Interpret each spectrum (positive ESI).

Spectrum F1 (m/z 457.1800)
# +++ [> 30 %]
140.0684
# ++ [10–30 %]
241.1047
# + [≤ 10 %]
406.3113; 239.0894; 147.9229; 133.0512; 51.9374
No confident match or formula. Retention 0.6 min.

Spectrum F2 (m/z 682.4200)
# +++ [> 30 %]
89.0598 [C4H9O2+]; 87.0442 [C4H7O2+]
# ++ [10–30 %]
133.0859 [C6H13O3+]; 131.0704 [C6H11O3+]; 113.0596 [C6H9O2+]
# + [≤ 10 %]
597.7966; 448.3061; 353.1930; 267.1585; 181.0496; 177.1115 [C8H17O4+]; 175.0970; 157.0865; 95.0491 [C6H7O+]; 73.0286 [C3H5O2+]; 59.0497
C29H64NO16+; most likely C29H60O16 as [M+NH4]+. No structure assigned. Retention 2.2 min.

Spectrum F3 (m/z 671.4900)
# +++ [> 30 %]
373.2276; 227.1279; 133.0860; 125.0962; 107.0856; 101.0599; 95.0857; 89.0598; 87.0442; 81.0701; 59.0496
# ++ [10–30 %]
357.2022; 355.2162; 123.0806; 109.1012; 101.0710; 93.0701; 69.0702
Low-mass fragments fit 109.1012 C8H13+, 107.0856 C8H11+, 101.0710 C4H9N2O+, 95.0857 C7H11+, 93.0701 C7H9+, 89.0598 C4H9O2+, 87.0442 C4H7O2+, 81.0701 C6H9+, 69.0702 C5H9+, 59.0496 C3H7O+. Retention 4.0 min.

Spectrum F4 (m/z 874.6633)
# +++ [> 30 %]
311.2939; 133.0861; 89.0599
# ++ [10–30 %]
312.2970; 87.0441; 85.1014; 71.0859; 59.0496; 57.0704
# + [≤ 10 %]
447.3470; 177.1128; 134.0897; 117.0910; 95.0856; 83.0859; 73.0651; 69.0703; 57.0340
Low-mass fragments fit 89.0599 C4H9O2+, 87.0441 C4H7O2+, 85.1014 C6H13+, 71.0859 C5H11+, 59.0496 C3H7O+, 57.0704 C4H9+. Retention 5.5 min.

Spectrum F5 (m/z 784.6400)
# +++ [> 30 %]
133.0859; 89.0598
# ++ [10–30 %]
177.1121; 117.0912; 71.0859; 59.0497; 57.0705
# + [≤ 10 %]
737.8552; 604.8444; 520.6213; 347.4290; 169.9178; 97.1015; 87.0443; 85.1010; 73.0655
Low-mass fragments fit 97.1015 C7H13+, 89.0598 C4H9O2+, 87.0443 C4H7O2+, 85.1010 C6H13+, 73.0655 C4H9O+, 71.0859 C5H11+, 59.0497 C3H7O+, 57.0705 C4H9+. Retention 6.6 min.

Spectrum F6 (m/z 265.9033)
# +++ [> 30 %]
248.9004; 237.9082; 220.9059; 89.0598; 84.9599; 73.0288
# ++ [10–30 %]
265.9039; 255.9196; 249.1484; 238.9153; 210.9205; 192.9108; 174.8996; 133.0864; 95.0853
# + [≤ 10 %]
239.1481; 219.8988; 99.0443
Precursor loses CO to 237.9082. Retention 8.3 min.

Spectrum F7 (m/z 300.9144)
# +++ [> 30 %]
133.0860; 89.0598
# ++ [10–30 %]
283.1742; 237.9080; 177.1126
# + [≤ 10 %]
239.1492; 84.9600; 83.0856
Low-mass fragments fit 89.0598 C4H9O2+, 83.0856 C6H11+. Retention 8.9 min.

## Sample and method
Organism or sample type: Homo sapiens
Instrument: Q Exactive
Study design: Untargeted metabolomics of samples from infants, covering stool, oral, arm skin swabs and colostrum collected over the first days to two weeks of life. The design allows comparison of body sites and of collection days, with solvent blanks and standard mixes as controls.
This injection: method: C18 reverse phase, positive ESI, Q Exactive; time: day 2; extract: ethanol-water (9:1); material: oral cavity swab
Tags: SEED, untargeted metabolomics, fecal
